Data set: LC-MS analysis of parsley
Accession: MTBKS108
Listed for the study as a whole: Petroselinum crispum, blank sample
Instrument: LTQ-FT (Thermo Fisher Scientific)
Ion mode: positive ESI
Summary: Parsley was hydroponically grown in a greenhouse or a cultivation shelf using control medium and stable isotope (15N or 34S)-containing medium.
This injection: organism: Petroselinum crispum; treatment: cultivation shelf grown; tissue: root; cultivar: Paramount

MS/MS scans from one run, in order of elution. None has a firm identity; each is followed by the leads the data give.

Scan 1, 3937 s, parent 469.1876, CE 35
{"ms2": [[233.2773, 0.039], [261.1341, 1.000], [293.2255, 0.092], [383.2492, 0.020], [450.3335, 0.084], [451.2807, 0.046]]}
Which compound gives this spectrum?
Formula candidates: C22H28F3N4O2S+ (score 0.29, explains 63%).

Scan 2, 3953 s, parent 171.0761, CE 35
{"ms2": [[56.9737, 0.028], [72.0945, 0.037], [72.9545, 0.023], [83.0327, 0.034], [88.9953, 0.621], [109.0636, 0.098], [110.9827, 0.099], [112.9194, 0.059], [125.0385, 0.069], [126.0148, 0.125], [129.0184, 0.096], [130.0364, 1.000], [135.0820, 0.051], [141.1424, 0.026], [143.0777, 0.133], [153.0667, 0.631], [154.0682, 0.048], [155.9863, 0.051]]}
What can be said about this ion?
Mass differences fit H2O to 153.0667.

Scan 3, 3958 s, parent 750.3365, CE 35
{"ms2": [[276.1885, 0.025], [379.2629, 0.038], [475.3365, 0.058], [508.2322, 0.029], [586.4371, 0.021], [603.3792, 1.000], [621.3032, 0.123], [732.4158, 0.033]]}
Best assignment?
Formula candidates: C39H54NNaO10P+ (score 0.11, explains 88%).

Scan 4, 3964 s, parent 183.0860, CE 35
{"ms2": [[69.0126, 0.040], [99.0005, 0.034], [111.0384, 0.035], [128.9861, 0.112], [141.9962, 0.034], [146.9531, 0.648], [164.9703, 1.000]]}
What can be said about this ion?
Ion formula probably C6H15O6+. A better scan would help confirm this. Much of the strong signal is not assigned to this ion.

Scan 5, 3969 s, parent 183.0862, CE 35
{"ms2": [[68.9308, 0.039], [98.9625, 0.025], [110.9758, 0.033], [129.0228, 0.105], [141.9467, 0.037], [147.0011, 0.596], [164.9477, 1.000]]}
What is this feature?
Ion formula probably C6H15O6+. A better scan would help confirm this. Much of the strong signal is not assigned to this ion.

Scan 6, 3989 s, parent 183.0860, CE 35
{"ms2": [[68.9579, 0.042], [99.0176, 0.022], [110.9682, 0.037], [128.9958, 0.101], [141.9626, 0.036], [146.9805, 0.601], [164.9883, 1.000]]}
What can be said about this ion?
Ion formula probably C6H15O6+. A better scan would help confirm this. Much of the strong signal is not assigned to this ion.

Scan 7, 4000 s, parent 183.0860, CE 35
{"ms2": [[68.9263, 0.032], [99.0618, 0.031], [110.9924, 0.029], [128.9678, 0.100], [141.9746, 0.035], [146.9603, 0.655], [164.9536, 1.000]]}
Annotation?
Ion formula probably C6H15O6+. A better scan would help confirm this. Much of the strong signal is not assigned to this ion.

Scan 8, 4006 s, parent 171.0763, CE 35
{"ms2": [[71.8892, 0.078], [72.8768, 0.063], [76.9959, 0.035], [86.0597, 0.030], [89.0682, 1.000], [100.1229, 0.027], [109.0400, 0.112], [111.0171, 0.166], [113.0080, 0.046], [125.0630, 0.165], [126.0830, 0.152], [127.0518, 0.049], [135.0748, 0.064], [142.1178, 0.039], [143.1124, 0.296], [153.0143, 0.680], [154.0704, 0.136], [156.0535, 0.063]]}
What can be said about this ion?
Ion formula probably C7H11N2O3+. This spectrum alone may not be enough to confirm it. Much of the strong signal is not assigned to this ion.

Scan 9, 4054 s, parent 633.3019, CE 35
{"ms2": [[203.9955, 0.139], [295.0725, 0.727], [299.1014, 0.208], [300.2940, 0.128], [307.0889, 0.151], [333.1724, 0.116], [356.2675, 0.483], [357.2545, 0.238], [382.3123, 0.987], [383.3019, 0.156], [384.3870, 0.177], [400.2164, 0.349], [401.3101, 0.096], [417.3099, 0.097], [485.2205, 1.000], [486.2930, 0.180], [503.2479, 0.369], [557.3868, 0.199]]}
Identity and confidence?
Formula candidates: C27H50N2NaO11S+ (score 0.15, explains 88%).

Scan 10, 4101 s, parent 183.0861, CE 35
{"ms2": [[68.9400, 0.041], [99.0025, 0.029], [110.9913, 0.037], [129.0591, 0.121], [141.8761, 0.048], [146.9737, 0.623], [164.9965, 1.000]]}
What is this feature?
Ion formula probably C6H15O6+. A better scan would help confirm this. Much of the strong signal is not assigned to this ion.

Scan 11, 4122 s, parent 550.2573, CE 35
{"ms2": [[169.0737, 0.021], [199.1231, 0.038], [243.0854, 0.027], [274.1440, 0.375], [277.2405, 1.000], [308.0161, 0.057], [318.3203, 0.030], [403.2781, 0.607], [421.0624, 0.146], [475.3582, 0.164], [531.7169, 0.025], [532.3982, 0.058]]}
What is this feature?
Formula candidates: C27H40N3O7S+ (score 0.09, explains 61%).

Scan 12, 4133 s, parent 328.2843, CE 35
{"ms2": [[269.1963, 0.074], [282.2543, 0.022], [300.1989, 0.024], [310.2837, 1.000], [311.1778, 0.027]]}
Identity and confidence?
Ion formula probably C19H38NO3+. Much of the strong signal is not assigned to this ion.

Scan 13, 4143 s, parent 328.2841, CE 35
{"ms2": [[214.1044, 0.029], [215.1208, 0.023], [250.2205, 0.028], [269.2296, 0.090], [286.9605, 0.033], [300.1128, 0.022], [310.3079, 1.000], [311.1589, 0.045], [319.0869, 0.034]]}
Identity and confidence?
Ion formula probably C19H38NO3+. Much of the strong signal is not assigned to this ion.

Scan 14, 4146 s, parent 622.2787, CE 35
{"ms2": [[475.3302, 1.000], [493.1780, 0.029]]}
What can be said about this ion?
Formula candidates: C31H45NO10P+ (score 0.21, explains 93%).

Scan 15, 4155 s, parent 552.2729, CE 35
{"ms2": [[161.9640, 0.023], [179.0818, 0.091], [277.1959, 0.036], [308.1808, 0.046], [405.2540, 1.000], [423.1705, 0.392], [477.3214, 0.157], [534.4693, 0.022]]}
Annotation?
Formula candidates: C27H42N3O7S+ (score 0.14, explains 72%).
